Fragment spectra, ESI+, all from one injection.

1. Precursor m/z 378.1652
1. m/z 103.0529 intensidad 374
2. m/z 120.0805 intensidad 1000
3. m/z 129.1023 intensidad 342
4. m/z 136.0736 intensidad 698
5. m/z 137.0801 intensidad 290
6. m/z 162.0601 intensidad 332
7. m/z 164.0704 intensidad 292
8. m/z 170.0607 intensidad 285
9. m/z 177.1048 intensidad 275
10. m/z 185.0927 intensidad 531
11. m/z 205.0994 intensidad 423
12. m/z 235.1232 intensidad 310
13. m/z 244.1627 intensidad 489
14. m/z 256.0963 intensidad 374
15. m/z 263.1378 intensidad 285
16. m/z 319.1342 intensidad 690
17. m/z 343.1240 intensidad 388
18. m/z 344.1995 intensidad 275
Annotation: Ion C18H24N3O6+, likely [M+H]+ of C18H23N3O6; structure open. A better scan would help confirm this. Confidence 0.74. RT = 179 s.
Annotated peaks: m/z 263.1378 C14H19N2O3+ (C4H5NO3 lost); m/z 256.0963 C15H14NO3+ (C3H10N2O3 lost); m/z 235.1232 C16H15N2+ (C2H9NO6 lost); m/z 205.0994 C16H13+ (C2H11N3O6 lost); m/z 185.0927 C8H13N2O3+ (C10H11NO3 lost); m/z 170.0607 C11H8NO+; m/z 164.0704 C9H10NO2+; m/z 137.0801 C5H13O4+; m/z 129.1023 C6H13N2O+; m/z 120.0805 C8H10N+; m/z 103.0529 C8H7+
Structure candidates for C18H23N3O6 [M+H]+, most likely first: Asp-Phe-Pro, NC(CC(=O)O)C(=O)NC(Cc1ccccc1)C(=O)N1CCCC1C(=O)O (0.17); Phe-Asp-Pro, NC(Cc1ccccc1)C(=O)NC(CC(=O)O)C(=O)N1CCCC1C(=O)O (0.05); Asp-Pro-Phe, NC(CC(=O)O)C(=O)N1CCCC1C(=O)NC(Cc1ccccc1)C(=O)O (0.03); something else (0.75)

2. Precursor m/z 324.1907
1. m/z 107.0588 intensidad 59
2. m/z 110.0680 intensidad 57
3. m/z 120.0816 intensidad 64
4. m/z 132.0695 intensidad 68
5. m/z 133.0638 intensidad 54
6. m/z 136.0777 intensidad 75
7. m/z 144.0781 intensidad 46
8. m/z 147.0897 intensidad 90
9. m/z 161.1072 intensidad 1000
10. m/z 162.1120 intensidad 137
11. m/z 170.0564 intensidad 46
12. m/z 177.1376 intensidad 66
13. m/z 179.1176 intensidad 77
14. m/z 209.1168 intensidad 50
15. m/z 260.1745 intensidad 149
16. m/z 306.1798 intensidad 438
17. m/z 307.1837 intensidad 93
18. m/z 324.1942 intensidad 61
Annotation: Precursor loses H2O to 306.1798, CH2O2 + H2O to 260.1745. Formula candidates: C16H26N3O4+ (score 0.89, explains 70%). The first would be C16H25N3O4 as [M+H]+. Assuming C16H26N3O4+: assigned ions: 306.1798 C16H24N3O3+, 260.1745 C15H22N3O+, 209.1168 C12H17O3+, 179.1176 C10H15N2O+, 177.1376 C11H17N2+, 170.0564 C6H8N3O3+, 161.1072 C10H13N2+, 133.0638 C9H9O+. RT = 173 s

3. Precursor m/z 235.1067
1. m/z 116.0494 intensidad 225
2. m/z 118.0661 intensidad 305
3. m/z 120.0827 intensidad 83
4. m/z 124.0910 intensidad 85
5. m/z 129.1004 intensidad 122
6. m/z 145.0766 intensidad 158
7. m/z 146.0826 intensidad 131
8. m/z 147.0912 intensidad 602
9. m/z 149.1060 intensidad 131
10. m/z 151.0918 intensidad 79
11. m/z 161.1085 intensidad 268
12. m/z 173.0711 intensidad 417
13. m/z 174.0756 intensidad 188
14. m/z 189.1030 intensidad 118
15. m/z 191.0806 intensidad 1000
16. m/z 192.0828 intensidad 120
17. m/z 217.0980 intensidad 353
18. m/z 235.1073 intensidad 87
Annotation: [M+H]+ of C12H14N2O3; best candidate, uncertain: 4-(2-hydroxyethyl)-6,7-dimethyl-1H-quinoxaline-2,3-dione, Cc1cc2[nH]c(=O)c(=O)n(CCO)c2cc1C. A better scan would help confirm this. Confidence 0.53. RT = 227 s.
Annotated peaks: m/z 235.1073 C12H15N2O3+ precursor; m/z 217.0980 C12H13N2O2+ (H2O lost); m/z 191.0806 C10H11N2O2+ (C2H4O lost); m/z 189.1030 C11H13N2O+ (CH2O2 lost); m/z 173.0711 C10H9N2O+ (C2H6O2 lost); m/z 149.1060 C9H13N2+ (C3H2O3 lost); m/z 147.0912 C9H11N2+ (C3H4O3 lost); m/z 146.0826 C9H10N2+•; m/z 145.0766 C9H9N2+ (C3H6O3 lost); m/z 116.0494 C8H6N+ (C4H9NO3 lost)
Structure candidates for C12H14N2O3 [M+H]+, most likely first: 4-(2-hydroxyethyl)-6,7-dimethyl-1H-quinoxaline-2,3-dione, Cc1cc2[nH]c(=O)c(=O)n(CCO)c2cc1C (0.53); something else (0.47)

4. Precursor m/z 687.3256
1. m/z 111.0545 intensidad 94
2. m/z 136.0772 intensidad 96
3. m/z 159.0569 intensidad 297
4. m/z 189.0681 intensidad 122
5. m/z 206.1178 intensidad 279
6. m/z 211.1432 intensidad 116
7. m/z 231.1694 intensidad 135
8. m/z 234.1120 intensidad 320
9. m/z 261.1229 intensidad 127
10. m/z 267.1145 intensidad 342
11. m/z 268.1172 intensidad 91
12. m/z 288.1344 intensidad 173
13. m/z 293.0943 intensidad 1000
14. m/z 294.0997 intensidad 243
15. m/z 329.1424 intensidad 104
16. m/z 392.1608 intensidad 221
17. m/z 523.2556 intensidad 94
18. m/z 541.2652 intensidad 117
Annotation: Precursor loses C6H10O4 to 541.2652. By mass alone: 111.0545 C5H7N2O+. RT = 233 s

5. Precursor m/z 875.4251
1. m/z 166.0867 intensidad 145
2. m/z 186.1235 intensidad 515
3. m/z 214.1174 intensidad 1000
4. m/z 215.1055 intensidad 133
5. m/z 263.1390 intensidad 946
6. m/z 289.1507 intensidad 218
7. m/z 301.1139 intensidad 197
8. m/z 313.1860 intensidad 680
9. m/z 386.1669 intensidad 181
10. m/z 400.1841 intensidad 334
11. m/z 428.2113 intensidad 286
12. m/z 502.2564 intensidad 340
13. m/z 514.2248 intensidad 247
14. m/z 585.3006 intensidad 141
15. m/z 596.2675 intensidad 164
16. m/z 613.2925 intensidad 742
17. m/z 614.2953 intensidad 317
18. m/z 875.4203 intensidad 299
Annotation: Ion formula probably C39H59N10O13+. Confidence 0.58. RT = 241 s.
Annotated peaks: m/z 875.4203 C39H59N10O13+ precursor; m/z 263.1390 C14H19N2O3+; m/z 215.1055 C14H15O2+; m/z 214.1174 C9H16N3O3+; m/z 186.1235 C8H16N3O2+; m/z 166.0867 C9H12NO2+

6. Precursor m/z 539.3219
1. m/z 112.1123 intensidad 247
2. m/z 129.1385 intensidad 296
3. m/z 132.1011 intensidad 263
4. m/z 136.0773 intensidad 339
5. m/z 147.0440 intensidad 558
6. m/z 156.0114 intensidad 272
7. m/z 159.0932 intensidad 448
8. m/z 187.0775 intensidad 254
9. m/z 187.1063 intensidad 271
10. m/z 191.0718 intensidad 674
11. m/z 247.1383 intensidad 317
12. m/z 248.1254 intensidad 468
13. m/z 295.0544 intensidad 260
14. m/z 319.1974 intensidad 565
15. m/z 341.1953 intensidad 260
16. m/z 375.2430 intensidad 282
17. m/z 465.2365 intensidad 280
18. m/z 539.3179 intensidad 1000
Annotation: Ion C30H43N4O5+, likely [M+H]+ of C30H42N4O5; structure open. A better scan would help confirm this. Confidence 0.92. RT = 213 s.
Annotated peaks: m/z 539.3179 C30H43N4O5+ precursor; m/z 465.2365 C27H33N2O5+ (C3H10N2 lost); m/z 375.2430 C25H31N2O+ (C5H12N2O4 lost); m/z 341.1953 C19H25N4O2+ (C11H18O3 lost); m/z 319.1974 C13H27N4O5+; m/z 248.1254 C12H16N4O2+•; m/z 247.1383 C9H19N4O4+; m/z 191.0718 C14H9N+•; m/z 187.1063 C8H15N2O3+; m/z 147.0440 C9H7O2+; m/z 132.1011 C6H14NO2+; m/z 129.1385 C7H17N2+; m/z 112.1123 C7H14N+
Structure candidates for C30H42N4O5 [M+H]+, most likely first: COc1ccc(C=CC(=O)N2CCCCNCCCNC(c3ccc(O)cc3)CC(=O)NCCC2)cc1OC (in silico) (0.12); something else (0.88)

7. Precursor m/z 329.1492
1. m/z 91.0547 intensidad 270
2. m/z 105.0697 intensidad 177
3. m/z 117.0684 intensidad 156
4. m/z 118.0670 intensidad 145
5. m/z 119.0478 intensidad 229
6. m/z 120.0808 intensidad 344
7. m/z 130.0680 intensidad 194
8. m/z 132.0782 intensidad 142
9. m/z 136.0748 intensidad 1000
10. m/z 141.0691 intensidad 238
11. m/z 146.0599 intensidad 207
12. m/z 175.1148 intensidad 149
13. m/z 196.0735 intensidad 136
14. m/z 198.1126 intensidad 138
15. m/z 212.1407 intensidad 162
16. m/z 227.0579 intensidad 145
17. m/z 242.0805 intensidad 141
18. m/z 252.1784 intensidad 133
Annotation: Ion C18H21N2O4+, likely [M+H]+ of C18H20N2O4; structure open. Confidence 0.80. RT = 184 s.
Annotated peaks: m/z 242.0805 C14H12NO3+ (C4H9NO lost); m/z 227.0579 C13H9NO3+•; m/z 198.1126 C10H16NO3+ (C8H5NO lost); m/z 196.0735 C10H12O4+•; m/z 146.0599 C9H8NO+ (C9H13NO3 lost); m/z 141.0691 C11H9+ (C7H12N2O4 lost); m/z 136.0748 C8H10NO+ (C10H11NO3 lost); m/z 120.0808 C8H10N+; m/z 119.0478 C8H7O+; m/z 117.0684 C9H9+; m/z 105.0697 C8H9+; m/z 91.0547 C7H7+
Structure candidates for C18H20N2O4 [M+H]+, most likely first: Tyr-Phe, NC(Cc1ccc(O)cc1)C(=O)NC(Cc1ccccc1)C(=O)O (0.15); something else (0.85)

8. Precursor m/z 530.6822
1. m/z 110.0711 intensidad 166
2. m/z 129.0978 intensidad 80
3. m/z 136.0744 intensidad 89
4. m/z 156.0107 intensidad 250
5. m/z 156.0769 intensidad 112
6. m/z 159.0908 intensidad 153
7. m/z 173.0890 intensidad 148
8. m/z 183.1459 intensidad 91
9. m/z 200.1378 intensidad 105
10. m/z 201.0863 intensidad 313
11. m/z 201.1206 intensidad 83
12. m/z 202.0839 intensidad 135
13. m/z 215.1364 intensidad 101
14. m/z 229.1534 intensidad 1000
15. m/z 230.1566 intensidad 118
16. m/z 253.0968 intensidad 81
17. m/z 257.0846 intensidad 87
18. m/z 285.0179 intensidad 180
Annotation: By mass alone: 159.0908 C10H11N2+. RT = 216 s

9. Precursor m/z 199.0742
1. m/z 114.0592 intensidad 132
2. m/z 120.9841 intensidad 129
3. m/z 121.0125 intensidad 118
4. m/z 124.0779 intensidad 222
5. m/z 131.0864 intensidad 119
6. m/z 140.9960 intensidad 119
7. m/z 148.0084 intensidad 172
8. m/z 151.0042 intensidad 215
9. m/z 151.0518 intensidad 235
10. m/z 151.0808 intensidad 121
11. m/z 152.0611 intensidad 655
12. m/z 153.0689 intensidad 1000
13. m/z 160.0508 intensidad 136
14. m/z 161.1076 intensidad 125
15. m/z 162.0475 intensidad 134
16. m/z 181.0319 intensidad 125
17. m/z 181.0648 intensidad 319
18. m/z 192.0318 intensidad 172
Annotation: Ion formula probably C13H11O2+. Much of the strong signal is not assigned to this ion. RT = 224 s

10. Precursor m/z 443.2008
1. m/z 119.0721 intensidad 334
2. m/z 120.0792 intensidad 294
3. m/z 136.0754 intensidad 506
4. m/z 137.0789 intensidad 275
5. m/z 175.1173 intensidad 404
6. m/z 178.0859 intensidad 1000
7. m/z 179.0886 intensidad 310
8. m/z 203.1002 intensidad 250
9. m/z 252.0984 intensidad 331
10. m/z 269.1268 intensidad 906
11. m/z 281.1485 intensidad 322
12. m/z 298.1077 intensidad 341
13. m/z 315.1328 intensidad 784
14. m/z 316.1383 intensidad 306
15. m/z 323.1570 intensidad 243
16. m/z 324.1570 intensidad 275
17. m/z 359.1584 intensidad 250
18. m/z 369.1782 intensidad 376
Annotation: Ion formula probably C20H31N2O9+. This ion alone may not settle the call. Confidence 0.78. RT = 179 s.
Annotated peaks: m/z 369.1782 C18H27NO7+•; m/z 359.1584 C19H23N2O5+ (CH8O4 lost); m/z 324.1570 C17H24O6+•; m/z 315.1328 C17H19N2O4+ (C3H12O5 lost); m/z 298.1077 C17H16NO4+ (C3H15NO5 lost); m/z 281.1485 C14H21N2O4+ (C6H10O5 lost); m/z 269.1268 C13H19NO5+•; m/z 252.0984 C13H16O5+•; m/z 178.0859 C10H12NO2+; m/z 136.0754 C8H10NO+; m/z 119.0721 C8H9N+•

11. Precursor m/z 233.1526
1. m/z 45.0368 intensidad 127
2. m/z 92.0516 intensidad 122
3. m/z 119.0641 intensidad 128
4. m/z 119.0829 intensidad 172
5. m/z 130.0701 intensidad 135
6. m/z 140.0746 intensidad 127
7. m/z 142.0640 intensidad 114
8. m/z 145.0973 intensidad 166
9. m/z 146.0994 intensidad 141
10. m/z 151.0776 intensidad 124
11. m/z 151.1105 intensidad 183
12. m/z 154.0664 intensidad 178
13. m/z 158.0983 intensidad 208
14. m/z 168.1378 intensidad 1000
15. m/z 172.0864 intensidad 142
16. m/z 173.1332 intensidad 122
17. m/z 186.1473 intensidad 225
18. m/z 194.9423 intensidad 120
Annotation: Ion formula probably C15H21O2+. The call may need more than this one scan. Much of the strong signal is not assigned to this ion. RT = 176 s

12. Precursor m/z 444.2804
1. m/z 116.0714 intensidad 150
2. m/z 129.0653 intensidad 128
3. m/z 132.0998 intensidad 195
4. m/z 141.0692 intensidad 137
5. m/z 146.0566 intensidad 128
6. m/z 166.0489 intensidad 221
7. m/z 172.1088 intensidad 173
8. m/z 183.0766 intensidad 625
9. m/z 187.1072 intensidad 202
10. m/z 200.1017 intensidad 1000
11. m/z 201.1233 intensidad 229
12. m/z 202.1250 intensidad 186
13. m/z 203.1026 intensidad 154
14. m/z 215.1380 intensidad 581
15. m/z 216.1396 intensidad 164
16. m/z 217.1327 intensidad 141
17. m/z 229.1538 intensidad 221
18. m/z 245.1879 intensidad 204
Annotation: By mass alone: 141.0692 C11H9+, 129.0653 C5H9N2O2+, 116.0714 C5H10NO2+. RT = 199 s

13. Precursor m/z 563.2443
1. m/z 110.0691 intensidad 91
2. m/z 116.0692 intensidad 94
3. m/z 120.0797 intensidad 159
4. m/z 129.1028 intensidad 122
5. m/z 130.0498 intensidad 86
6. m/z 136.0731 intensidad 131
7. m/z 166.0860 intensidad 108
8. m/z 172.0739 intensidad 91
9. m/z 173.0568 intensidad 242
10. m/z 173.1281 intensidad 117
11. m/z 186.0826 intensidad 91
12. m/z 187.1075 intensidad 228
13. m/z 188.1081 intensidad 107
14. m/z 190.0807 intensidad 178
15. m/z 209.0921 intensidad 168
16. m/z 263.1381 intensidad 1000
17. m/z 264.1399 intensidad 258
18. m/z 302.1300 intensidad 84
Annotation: By mass alone: 130.0498 C5H8NO3+, 129.1028 C6H13N2O+, 116.0692 C5H10NO2+. RT = 177 s

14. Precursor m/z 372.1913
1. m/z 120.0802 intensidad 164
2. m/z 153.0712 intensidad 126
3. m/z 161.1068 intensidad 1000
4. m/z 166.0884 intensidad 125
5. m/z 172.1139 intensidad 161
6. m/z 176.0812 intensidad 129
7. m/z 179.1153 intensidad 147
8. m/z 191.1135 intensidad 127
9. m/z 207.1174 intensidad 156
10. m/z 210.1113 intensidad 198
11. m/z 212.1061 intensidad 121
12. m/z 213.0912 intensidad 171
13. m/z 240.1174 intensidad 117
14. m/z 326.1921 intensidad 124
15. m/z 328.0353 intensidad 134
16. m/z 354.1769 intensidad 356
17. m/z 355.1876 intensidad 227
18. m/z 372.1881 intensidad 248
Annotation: Ion C20H26N3O4+, likely [M+H]+ of C20H25N3O4; structure open. Confidence 0.80. RT = 240 s.
Annotated peaks: m/z 372.1881 C20H26N3O4+ precursor; m/z 355.1876 C20H25N3O3+•; m/z 213.0912 C14H13O2+ (C6H13N3O2 lost); m/z 212.1061 C14H14NO+ (C6H12N2O3 lost); m/z 210.1113 C11H16NO3+ (C9H10N2O lost); m/z 207.1174 C16H15+ (C4H11N3O4 lost); m/z 176.0812 C9H10N3O+ (C11H16O3 lost); m/z 161.1068 C10H13N2+; m/z 120.0802 C8H10N+

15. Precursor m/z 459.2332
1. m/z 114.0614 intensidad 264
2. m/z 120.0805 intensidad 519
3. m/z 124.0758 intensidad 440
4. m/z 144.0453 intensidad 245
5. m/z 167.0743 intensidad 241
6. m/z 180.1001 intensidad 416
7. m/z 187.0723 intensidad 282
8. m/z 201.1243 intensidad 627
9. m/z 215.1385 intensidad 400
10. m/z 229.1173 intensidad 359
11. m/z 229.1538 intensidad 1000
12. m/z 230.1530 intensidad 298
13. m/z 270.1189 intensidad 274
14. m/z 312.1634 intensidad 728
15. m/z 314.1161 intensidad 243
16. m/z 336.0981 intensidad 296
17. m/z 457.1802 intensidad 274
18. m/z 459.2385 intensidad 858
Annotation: By mass alone: 124.0758 C7H10NO+, 120.0805 C8H10N+. RT = 242 s

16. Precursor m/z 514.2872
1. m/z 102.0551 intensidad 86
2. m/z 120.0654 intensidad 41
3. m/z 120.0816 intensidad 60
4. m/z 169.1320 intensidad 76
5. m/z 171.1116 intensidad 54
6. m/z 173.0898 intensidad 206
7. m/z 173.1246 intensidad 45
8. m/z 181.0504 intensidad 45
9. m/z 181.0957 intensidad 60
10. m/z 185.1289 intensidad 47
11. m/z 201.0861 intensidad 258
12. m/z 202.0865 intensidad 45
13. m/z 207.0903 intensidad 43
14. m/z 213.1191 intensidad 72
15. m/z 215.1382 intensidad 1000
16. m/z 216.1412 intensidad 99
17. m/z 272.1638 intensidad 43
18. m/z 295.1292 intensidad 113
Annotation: Ion C23H40N5O8+, likely [M+H]+ of C23H39N5O8; structure open. A better scan would help confirm this. Confidence 0.89. RT = 185 s.
Annotated peaks: m/z 295.1292 C14H19N2O5+; m/z 272.1638 C17H22NO2+; m/z 215.1382 C10H19N2O3+; m/z 213.1191 C5H17N4O5+; m/z 207.0903 C14H11N2+; m/z 201.0861 C8H13N2O4+; m/z 185.1289 C9H17N2O2+; m/z 181.0957 C9H13N2O2+; m/z 171.1116 C8H15N2O2+; m/z 120.0654 C4H10NO3+; m/z 102.0551 C4H8NO2+

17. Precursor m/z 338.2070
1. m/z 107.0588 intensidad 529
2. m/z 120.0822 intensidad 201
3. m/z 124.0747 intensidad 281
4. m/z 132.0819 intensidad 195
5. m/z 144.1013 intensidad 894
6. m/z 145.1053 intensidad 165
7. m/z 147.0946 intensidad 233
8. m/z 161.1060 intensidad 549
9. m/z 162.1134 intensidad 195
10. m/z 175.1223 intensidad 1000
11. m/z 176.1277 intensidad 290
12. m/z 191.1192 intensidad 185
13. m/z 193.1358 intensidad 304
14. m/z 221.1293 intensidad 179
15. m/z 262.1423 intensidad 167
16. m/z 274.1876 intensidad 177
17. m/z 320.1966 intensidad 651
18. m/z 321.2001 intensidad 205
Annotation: Ion formula probably C17H28N3O4+. Confidence 0.55. RT = 219 s.
Annotated peaks: m/z 320.1966 C17H26N3O3+ (H2O lost); m/z 262.1423 C15H20NO3+ (C2H8N2O lost); m/z 221.1293 C12H17N2O2+ (C5H11NO2 lost); m/z 175.1223 C11H15N2+ (C6H13NO4 lost); m/z 161.1060 C10H13N2+ (C7H15NO4 lost); m/z 144.1013 C7H14NO2+ (C10H14N2O2 lost); m/z 124.0747 C7H10NO+

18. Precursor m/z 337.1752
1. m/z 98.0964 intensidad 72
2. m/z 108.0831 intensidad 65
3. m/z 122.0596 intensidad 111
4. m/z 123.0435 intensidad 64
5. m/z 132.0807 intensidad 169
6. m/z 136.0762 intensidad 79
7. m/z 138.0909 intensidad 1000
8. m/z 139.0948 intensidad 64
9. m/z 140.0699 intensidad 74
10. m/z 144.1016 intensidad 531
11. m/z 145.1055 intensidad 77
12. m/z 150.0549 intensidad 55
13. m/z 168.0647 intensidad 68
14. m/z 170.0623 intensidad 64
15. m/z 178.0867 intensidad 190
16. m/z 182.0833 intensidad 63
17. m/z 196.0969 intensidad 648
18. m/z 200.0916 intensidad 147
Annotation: By mass alone: 136.0762 C8H10NO+, 132.0807 C9H10N+, 98.0964 C6H12N+. Formula candidates: C17H25N2O5+ (score 0.42, explains 83%). RT = 201 s

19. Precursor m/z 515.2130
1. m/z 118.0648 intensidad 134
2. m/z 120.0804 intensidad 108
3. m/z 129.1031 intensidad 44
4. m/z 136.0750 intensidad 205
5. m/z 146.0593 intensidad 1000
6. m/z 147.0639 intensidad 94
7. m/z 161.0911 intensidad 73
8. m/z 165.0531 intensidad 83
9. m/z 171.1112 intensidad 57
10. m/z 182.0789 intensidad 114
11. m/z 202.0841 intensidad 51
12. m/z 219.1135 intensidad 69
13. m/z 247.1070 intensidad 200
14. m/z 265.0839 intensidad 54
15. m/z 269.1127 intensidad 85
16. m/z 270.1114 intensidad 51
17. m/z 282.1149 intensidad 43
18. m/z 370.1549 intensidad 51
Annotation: By mass alone: 161.0911 C6H13N2O3+, 120.0804 C8H10N+, 118.0648 C8H8N+. RT = 209 s

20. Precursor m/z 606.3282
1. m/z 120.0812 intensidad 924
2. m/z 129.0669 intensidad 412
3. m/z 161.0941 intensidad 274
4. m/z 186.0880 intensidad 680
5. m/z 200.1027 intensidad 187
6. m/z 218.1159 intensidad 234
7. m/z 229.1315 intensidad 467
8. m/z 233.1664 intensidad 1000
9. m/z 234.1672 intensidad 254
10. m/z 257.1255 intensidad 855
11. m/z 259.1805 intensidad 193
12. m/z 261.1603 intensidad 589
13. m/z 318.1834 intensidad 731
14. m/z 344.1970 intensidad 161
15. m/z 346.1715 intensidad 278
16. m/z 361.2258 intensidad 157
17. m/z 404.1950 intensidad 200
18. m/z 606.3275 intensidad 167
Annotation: Ion C28H44N7O8+, likely [M+H]+ of C28H43N7O8; structure open. Likely class: Polypeptides. Confidence 0.97. RT = 197 s.
Annotated peaks: m/z 606.3275 C28H44N7O8+ precursor; m/z 361.2258 C24H29N2O+; m/z 346.1715 C13H24N5O6+; m/z 344.1970 C19H26N3O3+; m/z 318.1834 C22H24NO+; m/z 261.1603 C15H21N2O2+; m/z 259.1805 C16H23N2O+; m/z 218.1159 C13H16NO2+; m/z 200.1027 C8H14N3O3+; m/z 161.0941 C9H11N3+•; m/z 120.0812 C8H10N+

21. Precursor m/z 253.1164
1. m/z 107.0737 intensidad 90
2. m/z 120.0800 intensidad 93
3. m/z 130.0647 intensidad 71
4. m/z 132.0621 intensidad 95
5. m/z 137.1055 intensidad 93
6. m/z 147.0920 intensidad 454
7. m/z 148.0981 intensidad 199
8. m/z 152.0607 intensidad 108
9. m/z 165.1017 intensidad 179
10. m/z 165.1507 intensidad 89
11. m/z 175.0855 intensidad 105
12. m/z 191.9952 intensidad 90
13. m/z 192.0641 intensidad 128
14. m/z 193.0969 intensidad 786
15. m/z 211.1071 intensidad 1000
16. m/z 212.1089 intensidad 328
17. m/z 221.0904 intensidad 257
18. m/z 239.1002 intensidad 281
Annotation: Ion formula probably C12H17N2O4+. The call may need more than this one scan. Confidence 0.64. RT = 248 s.
Annotated peaks: m/z 239.1002 C11H15N2O4+ (CH2 lost); m/z 221.0904 C11H13N2O3+ (CH4O lost); m/z 211.1071 C10H15N2O3+ (C2H2O lost); m/z 193.0969 C10H13N2O2+ (C2H4O2 lost); m/z 192.0641 C10H10NO3+ (C2H7NO lost); m/z 175.0855 C10H11N2O+ (C2H6O3 lost); m/z 165.1017 C9H13N2O+ (C3H4O3 lost); m/z 147.0920 C9H11N2+ (C3H6O4 lost); m/z 130.0647 C9H8N+ (C3H9NO4 lost); m/z 120.0800 C8H10N+ (C4H7NO4 lost)

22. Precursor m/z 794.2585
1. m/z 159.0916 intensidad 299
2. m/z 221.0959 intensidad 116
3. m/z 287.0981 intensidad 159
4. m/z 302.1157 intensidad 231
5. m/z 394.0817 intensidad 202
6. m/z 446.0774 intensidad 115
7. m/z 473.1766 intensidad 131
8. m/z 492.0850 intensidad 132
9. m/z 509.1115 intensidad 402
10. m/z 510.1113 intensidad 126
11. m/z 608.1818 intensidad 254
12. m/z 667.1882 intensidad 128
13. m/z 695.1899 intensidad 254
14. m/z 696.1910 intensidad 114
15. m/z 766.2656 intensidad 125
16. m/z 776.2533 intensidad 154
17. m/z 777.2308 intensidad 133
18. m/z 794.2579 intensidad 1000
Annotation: Precursor loses NH3 to 777.2308, CO to 766.2656. RT = 237 s

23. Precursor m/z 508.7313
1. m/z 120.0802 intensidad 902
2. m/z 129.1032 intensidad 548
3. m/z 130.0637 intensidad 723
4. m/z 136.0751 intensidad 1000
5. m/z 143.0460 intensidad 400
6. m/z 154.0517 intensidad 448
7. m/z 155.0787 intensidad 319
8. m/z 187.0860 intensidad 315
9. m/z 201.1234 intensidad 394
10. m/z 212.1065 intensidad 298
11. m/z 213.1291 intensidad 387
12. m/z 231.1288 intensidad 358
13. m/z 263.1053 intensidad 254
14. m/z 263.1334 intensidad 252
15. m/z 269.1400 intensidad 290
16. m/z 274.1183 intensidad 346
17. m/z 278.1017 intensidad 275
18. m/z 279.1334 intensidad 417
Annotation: By mass alone: 120.0802 C8H10N+. RT = 208 s

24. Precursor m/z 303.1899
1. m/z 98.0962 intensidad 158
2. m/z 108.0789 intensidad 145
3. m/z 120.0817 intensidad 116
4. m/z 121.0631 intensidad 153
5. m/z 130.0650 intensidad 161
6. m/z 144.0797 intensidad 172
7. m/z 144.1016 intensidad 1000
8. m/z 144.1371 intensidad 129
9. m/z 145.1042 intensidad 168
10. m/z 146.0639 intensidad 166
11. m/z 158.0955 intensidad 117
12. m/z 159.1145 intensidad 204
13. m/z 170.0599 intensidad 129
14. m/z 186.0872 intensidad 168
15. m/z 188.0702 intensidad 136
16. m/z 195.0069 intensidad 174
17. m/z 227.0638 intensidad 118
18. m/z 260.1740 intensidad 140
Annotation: Ion formula probably C14H27N2O5+. A better scan would help confirm this. RT = 180 s

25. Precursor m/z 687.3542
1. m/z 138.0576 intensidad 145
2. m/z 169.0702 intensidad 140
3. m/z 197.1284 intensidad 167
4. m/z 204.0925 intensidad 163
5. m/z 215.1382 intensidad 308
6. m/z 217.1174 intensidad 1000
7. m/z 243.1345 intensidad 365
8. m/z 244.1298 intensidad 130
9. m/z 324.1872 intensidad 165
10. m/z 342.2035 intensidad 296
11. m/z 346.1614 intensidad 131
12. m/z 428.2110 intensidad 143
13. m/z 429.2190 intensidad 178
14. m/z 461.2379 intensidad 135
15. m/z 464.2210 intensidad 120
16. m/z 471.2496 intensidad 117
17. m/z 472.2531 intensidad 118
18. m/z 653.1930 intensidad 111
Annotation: Ion formula probably C30H51N6O12+. Confidence 0.55. RT = 182 s.
Annotated peaks: m/z 472.2531 C23H38NO9+; m/z 324.1872 C11H26N5O6+; m/z 215.1382 C10H19N2O3+; m/z 204.0925 C16H12+•; m/z 197.1284 C10H17N2O2+; m/z 169.0702 C5H13O6+

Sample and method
Listed for the study as a whole: Homo sapiens, Rattus norvegicus
Acquired on: maXis
Preparation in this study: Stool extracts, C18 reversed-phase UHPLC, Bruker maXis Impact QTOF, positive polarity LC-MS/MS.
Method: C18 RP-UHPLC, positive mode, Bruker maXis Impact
Material: stool
Study: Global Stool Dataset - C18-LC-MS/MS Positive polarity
